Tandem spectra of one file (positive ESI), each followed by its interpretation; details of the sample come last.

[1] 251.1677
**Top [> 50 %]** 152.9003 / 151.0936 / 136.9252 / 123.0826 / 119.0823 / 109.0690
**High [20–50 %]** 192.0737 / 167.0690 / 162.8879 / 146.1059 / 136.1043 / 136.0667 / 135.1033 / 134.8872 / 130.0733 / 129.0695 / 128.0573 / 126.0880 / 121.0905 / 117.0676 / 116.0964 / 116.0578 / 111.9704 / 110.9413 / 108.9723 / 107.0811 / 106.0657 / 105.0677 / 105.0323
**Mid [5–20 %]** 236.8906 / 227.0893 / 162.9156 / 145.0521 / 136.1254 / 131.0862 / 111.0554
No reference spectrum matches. Formula: undetermined. Eluted at 17.1 min.

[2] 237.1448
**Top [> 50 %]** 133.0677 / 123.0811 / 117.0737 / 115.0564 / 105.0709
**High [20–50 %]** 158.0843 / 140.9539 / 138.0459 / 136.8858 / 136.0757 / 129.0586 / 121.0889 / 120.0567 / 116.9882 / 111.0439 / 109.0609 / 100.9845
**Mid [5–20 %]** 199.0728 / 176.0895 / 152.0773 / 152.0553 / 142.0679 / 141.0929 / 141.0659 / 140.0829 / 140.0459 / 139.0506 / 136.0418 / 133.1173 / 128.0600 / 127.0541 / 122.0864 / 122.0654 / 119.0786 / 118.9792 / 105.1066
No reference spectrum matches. Formula: undetermined. Eluted at 17.2 min.

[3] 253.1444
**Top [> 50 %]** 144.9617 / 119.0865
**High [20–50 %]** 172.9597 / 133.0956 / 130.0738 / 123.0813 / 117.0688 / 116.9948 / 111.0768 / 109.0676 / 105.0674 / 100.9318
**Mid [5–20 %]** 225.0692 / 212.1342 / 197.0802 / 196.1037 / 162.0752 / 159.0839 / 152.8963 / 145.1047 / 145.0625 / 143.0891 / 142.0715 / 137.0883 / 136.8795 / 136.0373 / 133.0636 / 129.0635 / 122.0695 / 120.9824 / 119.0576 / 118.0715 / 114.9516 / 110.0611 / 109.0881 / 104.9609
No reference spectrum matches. Formula: undetermined. Eluted at 17.2 min.

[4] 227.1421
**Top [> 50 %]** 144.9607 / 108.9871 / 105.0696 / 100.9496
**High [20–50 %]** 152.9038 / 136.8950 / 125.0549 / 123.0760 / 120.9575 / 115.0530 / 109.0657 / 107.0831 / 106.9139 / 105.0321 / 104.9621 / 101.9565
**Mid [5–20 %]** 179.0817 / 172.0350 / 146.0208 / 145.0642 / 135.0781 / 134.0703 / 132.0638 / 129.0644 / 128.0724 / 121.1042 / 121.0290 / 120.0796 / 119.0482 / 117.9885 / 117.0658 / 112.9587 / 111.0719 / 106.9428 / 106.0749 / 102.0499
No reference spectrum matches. Formula: undetermined. Fragments with one fitting formula: 109.0657 C7H9O+, 105.0696 C8H9+. Eluted at 17.3 min.

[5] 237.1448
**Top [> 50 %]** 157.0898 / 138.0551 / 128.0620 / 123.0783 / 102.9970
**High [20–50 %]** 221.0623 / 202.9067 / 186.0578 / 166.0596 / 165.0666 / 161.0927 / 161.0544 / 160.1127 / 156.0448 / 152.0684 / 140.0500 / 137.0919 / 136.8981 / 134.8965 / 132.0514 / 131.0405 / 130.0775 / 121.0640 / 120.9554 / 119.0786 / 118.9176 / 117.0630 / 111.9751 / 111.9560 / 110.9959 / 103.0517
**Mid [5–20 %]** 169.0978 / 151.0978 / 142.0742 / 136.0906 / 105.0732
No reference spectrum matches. Formula: undetermined. Eluted at 17.4 min.

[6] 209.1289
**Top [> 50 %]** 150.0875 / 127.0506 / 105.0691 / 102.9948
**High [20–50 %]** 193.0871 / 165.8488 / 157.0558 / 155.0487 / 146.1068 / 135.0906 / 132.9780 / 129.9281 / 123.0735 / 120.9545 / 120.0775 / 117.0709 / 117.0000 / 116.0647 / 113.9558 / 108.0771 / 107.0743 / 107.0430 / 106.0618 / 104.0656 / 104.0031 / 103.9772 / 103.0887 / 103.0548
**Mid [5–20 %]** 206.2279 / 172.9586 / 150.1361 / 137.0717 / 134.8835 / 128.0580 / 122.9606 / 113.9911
Ion formula probably C11H17N2O2+. Some main peaks are unassigned, so the spectrum may be mixed. Eluted at 17.5 min.

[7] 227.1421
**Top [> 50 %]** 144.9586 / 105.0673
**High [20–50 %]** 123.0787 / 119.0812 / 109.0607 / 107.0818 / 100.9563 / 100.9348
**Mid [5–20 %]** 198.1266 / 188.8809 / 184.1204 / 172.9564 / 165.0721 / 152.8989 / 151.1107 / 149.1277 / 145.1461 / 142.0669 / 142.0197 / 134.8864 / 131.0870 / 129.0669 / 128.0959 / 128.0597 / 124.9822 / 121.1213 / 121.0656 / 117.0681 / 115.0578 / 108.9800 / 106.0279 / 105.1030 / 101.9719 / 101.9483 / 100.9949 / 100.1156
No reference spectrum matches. Formula: undetermined. Fragments with one fitting formula: 121.0656 C8H9O+, 107.0818 C3H11N2O2+, 105.1030 C4H13N2O+. Eluted at 17.5 min.

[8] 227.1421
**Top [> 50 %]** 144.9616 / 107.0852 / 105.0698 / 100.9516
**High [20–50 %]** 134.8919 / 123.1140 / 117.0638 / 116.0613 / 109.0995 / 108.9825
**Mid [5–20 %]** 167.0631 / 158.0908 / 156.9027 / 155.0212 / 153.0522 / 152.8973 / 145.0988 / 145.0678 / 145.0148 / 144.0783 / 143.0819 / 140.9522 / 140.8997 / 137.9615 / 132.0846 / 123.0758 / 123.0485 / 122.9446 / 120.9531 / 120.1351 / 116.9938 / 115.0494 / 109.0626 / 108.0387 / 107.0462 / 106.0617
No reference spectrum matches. Formula: undetermined. Fragments with one fitting formula: 107.0852 C8H11+, 105.0698 C8H9+. Eluted at 17.6 min.

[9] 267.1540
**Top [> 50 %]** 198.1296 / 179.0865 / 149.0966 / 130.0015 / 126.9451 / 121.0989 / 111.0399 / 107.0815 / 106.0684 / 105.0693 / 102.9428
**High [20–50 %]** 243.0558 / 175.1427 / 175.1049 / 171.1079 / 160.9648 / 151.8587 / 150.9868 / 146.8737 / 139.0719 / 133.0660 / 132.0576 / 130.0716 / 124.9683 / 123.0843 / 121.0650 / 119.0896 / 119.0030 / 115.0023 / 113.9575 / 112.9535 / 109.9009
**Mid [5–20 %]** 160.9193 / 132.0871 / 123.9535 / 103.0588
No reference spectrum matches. Formula: undetermined. Fragments with one fitting formula: 149.0966 C10H13O+, 121.0650 C8H9O+, 107.0815 C3H11N2O2+, 105.0693 C8H9+. Eluted at 17.6 min.

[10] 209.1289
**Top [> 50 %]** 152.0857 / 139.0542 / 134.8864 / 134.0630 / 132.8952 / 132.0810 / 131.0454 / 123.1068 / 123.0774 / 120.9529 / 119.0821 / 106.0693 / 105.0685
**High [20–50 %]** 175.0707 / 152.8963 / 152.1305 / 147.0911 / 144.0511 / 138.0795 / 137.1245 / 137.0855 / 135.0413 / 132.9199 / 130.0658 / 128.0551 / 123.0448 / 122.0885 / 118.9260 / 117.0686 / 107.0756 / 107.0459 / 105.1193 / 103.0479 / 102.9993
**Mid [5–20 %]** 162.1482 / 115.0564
Ion formula probably C11H17N2O2+. Some main peaks are unassigned, so the spectrum may be mixed. Eluted at 17.7 min.

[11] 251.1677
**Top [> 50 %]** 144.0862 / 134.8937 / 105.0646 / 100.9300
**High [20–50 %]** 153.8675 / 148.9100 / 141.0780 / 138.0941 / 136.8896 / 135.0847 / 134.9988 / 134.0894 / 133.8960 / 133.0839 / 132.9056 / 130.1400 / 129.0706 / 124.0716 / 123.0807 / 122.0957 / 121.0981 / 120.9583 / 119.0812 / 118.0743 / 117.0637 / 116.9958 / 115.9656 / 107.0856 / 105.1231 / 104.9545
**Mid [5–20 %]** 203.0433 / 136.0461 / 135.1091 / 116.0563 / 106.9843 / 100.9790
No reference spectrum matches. Formula: undetermined. Eluted at 17.7 min.

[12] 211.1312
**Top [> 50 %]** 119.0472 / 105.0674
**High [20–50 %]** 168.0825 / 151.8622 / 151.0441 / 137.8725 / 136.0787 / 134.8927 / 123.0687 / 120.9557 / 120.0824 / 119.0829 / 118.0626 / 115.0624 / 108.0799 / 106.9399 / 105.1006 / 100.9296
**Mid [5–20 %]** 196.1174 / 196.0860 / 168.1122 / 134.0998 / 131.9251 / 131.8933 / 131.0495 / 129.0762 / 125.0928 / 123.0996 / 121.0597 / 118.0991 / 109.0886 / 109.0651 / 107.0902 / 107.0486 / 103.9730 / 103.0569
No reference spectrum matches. Formula: undetermined. Eluted at 17.9 min.

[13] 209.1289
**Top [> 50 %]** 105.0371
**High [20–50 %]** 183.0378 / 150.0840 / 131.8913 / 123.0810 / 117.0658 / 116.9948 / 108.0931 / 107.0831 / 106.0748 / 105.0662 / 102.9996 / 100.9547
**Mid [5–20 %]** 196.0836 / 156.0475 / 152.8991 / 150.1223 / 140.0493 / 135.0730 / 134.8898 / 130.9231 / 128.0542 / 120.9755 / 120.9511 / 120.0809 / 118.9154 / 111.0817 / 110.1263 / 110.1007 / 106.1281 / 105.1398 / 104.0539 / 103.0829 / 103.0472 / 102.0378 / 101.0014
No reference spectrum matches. Formula: undetermined. Fragments with one fitting formula: 120.0809 C8H10N+, 117.0658 C4H9N2O2+, 105.0662 C3H9N2O2+. Often a marker: 120.0809 (phenylalanine immonium); isomers are possible. Eluted at 18.0 min.

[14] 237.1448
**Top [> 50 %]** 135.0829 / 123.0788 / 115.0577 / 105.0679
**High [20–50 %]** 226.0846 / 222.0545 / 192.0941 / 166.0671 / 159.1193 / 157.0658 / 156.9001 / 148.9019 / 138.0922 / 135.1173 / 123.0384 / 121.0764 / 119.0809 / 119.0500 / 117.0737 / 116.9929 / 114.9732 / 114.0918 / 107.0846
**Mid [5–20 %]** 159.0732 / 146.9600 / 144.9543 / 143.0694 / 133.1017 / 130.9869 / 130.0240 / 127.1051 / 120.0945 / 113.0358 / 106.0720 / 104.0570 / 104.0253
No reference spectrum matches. Formula: undetermined. Fragments with one fitting formula: 119.0809 C4H11N2O2+, 114.0918 C6H12NO+. Eluted at 18.0 min.

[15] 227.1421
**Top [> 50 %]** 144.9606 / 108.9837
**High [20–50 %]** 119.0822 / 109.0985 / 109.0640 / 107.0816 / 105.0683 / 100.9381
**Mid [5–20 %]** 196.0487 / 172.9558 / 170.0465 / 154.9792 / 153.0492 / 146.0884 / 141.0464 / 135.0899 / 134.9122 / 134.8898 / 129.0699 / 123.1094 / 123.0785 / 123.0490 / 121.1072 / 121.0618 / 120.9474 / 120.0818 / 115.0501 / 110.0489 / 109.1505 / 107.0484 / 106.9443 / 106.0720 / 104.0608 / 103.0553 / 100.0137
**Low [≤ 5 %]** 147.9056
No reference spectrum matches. Formula: undetermined. Fragments with one fitting formula: 129.0699 C10H9+, 107.0816 C3H11N2O2+. Eluted at 18.2 min.

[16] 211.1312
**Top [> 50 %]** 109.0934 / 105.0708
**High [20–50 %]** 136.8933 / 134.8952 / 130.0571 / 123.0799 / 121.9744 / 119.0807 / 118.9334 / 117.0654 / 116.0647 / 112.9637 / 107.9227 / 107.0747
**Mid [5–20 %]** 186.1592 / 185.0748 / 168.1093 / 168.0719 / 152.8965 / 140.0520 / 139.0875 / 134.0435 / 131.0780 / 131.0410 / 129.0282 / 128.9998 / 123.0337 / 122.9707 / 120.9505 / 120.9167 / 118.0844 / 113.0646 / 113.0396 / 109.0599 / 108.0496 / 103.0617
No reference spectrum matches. Formula: undetermined. Fragments with one fitting formula: 139.0875 C7H11N2O+. Eluted at 18.2 min.

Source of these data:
Listed for the study as a whole: rat, mouse
Instrument: 6530 QTOF/MS
Preparation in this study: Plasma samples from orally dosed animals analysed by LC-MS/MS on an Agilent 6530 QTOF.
Material: plasma
Study: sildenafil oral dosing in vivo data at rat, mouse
